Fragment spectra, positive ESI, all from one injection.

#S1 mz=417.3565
(95.076, 6) (219.048, 7) (275.166, 5) (278.906, 11) (303.150, 6) (311.295, 100) [C20H39O2+] (312.299, 9) (320.861, 6) (322.862, 4) (341.349, 6) (371.188, 5) (380.415, 5) (397.418, 4) (398.847, 5) (417.360, 5) [precursor]
Assignment: Tentative composition C24H49O5+. (p = 0.51). Retention 8.2 min.
Chance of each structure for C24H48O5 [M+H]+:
- 0.34 2-[2-(2-hydroxyethoxy)ethoxy]ethyl 16-methylheptadecanoate, CC(C)CCCCCCCCCCCCCCC(=O)OCCOCCOCCO
- 0.10 2-[2-(2-hydroxyethoxy)ethoxy]ethyl octadecanoate, CCCCCCCCCCCCCCCCCC(=O)OCCOCCOCCO
- 0.03 2-[2-(2-hydroxyethoxy)ethoxy]ethyl 2-octyldecanoate, CCCCCCCCC(CCCCCCCC)C(=O)OCCOCCOCCO
- 0.53 something else

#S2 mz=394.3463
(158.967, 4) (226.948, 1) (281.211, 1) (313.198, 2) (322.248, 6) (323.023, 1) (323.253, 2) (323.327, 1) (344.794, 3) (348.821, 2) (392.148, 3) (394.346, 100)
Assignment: Tentative composition C28H44N+. This scan alone may not settle the call. Retention 9.0 min.

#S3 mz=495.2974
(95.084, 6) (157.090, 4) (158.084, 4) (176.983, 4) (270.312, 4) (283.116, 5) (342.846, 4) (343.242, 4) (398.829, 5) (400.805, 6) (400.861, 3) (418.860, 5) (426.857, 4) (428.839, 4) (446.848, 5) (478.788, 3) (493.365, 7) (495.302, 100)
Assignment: The ion is C29H45NaO3P+. This ion alone may not settle the call. Retention 8.4 min.

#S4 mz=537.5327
(257.268, 3) (281.295, 26) [C18H37N2+] (282.279, 90) [C18H36NO+] (283.280, 26) (284.837, 3) (286.280, 3) (298.269, 3) (299.305, 23) [C18H39N2O+] (300.306, 6) (421.793, 4) (517.480, 3) (534.496, 4) (535.345, 4) (535.382, 4) (535.440, 5) (535.837, 3) (537.534, 100) [precursor]
Assignment: [M+H]+ of C34H68N2O2; a weak lead is N-[2-(hexadecanoylamino)ethyl]hexadecanamide, CCCCCCCCCCCCCCCC(=O)NCCNC(=O)CCCCCCCCCCCCCCC or something close to it. This scan alone may not settle the call. (p = 0.53). Retention 8.9 min.
Chance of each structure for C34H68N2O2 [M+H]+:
- 0.53 N-[2-(hexadecanoylamino)ethyl]hexadecanamide, CCCCCCCCCCCCCCCC(=O)NCCNC(=O)CCCCCCCCCCCCCCC
- 0.47 something else

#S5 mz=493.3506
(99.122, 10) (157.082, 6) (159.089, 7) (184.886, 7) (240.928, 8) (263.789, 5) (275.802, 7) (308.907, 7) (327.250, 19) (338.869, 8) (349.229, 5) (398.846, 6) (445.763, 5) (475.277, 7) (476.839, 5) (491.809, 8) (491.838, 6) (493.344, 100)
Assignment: Tentative composition C27H50NaO6+. This scan alone may not settle the call. Retention 8.7 min.

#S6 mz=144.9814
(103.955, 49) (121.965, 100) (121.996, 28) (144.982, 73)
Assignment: Tentative composition C5H2N2NaS+. This scan alone may not settle the call. Much of the strong signal is not assigned to this ion. Retention 8.5 min.

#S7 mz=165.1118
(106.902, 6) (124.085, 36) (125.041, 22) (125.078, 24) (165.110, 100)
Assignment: Tentative composition C6H14N4Na+. This scan alone may not settle the call. Retention 9.2 min.

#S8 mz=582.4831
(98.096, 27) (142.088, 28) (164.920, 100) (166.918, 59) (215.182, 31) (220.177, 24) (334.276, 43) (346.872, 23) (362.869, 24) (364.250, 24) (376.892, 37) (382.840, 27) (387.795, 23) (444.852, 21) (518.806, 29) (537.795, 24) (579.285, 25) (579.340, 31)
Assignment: Low-mass fragments fit 142.088 C7H12NO2+, 98.096 C6H12N+. No confident formula. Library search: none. Retention 9.6 min.

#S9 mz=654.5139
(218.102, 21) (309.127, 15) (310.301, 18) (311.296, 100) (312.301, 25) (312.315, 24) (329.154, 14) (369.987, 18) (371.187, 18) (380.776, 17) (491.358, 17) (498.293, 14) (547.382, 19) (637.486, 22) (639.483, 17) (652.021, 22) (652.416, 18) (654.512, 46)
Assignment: Tentative composition C34H72NO10+. Retention 8.1 min.

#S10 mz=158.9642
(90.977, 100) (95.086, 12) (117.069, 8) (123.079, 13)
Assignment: Reads as salt cluster ion (C2H2O4Na3+). This scan alone may not settle the call. (p = 0.95). Retention 9.2 min.

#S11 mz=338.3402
(95.087, 5) [C7H11+] (108.095, 2) (121.105, 2) (149.133, 5) [C11H17+] (155.142, 2) [C10H19O+] (163.152, 2) (170.157, 3) (198.182, 4) (212.197, 2) (226.218, 2) [C14H28NO+] (240.233, 2) [C15H30NO+] (247.239, 2) (268.263, 4) [C17H34NO+] (303.303, 6) [C22H39+] (316.937, 2) (321.314, 21) [C22H41O+] (322.322, 6) (338.342, 100) [precursor]
Assignment: A weak lead: FA 22:1 amide, C22H43NO, [M+H]+. (p = 0.58). Retention 8.4 min.

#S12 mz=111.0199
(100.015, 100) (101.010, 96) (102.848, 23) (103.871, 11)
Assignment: Tentative composition C2H8O3P+. This scan alone may not settle the call. Retention 8.4 min.

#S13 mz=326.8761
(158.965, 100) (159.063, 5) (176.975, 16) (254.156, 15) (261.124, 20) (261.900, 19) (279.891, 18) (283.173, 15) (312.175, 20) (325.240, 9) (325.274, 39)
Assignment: Reads as inorganic or metal-containing ion. This scan alone may not settle the call. (p = 0.74). Retention 9.1 min.

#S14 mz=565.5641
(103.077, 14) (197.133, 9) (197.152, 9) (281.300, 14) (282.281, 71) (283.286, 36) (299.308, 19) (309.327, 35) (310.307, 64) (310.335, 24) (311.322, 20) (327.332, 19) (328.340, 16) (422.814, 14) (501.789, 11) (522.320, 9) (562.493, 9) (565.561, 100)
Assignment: The ion is C36H73N2O2+. This scan alone may not settle the call. Retention 8.6 min.

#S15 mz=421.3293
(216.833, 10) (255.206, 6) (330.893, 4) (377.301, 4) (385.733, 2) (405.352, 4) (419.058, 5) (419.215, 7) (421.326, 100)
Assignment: Tentative composition C24H46NaO4+. This ion alone may not settle the call. Retention 8.3 min.

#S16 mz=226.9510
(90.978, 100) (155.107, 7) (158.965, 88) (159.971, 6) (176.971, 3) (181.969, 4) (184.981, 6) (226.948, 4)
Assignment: Reads as salt cluster ion (C3H3O6Na4+). This scan alone may not settle the call. (p = 0.95). Retention 9.6 min.

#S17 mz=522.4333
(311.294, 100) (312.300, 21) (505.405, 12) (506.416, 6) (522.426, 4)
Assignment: The ion is C28H60NO7+. Much of the strong signal is not assigned to this ion. Retention 8.2 min.

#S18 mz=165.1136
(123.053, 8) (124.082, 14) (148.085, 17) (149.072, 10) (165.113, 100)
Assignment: Tentative composition C8H13N4+. This scan alone may not settle the call. Retention 9.3 min.

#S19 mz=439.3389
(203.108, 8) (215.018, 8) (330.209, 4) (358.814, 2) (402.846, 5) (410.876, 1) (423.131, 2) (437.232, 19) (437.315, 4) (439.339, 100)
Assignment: Tentative composition C24H48NaO5+. This ion alone may not settle the call. Retention 8.2 min.

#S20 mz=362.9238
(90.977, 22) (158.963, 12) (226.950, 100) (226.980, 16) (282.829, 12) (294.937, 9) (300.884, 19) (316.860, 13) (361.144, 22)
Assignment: Reads as inorganic or metal-containing ion. (p = 0.80). Retention 9.2 min.

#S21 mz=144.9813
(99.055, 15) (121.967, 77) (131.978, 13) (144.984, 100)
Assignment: Tentative composition C2H7ClO3P+. Much of the strong signal is not assigned to this ion. Retention 9.0 min.

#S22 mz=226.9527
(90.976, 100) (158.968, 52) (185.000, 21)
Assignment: Reads as salt cluster ion (C3H3O6Na4+). This scan alone may not settle the call. (p = 0.95). Retention 8.5 min.

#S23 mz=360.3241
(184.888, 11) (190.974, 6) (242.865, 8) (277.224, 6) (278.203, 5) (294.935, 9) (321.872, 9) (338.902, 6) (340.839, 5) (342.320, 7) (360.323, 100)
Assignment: Tentative composition C22H43NNaO+. This ion alone may not settle the call. Retention 8.4 min.

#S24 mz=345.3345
(75.045, 54) [C3H7O2+] (93.055, 100) [C3H9O3+] (99.115, 18) [C7H15+] (113.131, 12) [C8H17+] (155.178, 8) [C11H23+] (156.177, 8) (327.323, 19) [C21H43O2+] (328.287, 10) (328.344, 15)
Assignment: Probably MG O-18:0, C21H44O3, as [M+H]+. (p = 0.82). Retention 8.2 min.

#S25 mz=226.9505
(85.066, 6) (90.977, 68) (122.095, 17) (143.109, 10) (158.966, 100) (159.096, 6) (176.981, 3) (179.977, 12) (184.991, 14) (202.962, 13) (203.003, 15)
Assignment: Reads as salt cluster ion (C3HO4F3Na3+). This scan alone may not settle the call. (p = 0.95). Retention 9.0 min.

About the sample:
Sample origin: Homo sapiens
Instrument: maXis
Clinical group: healthy
Extract: ethanol-water 1:1
Method: C18 reverse phase, ESI positive, maXis
Material: facial skin swab
Project: Shiseido skin samples
